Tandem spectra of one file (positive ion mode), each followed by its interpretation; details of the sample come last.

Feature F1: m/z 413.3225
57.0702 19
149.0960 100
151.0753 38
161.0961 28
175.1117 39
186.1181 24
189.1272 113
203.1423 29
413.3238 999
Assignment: Tentative composition C22H46NaO5+. Another ion of the same compound would help confirm this. RT = 7.6 min

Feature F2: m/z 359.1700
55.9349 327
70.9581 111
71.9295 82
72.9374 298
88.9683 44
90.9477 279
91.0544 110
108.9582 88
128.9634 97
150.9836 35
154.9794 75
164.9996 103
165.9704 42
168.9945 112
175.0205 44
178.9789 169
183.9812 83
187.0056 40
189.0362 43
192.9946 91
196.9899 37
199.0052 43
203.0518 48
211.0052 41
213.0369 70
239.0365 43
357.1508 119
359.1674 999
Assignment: Likely iron adduct ion: FeC17H35O2S+. (p = 0.81). RT = 7.7 min

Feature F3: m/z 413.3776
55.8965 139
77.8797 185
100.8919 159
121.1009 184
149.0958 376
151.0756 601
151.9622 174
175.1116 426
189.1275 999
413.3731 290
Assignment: Tentatively alpha-Tocopherol, Cc1c(C)c2c(c(C)c1O)CCC(C)(CCCC(C)CCCC(C)CCCC(C)C)O2 or a related isomer (C29H50O2, [M+H-H2O]+). (p = 0.65). RT = 7.6 min.
Possible structures for C29H50O2 [M+H-H2O]+ (probability): alpha-Tocopherol, Cc1c(C)c2c(c(C)c1O)CCC(C)(CCCC(C)CCCC(C)CCCC(C)C)O2: 0.65; not listed: 0.35

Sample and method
Species: Mus musculus
Instrument: Q Exactive
Study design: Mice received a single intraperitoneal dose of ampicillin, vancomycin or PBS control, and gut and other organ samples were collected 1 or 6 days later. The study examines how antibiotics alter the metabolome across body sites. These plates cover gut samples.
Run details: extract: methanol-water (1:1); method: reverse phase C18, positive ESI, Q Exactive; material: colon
Study: ABX 3D Mouse Plates 1-16
Tags: 3DMouse
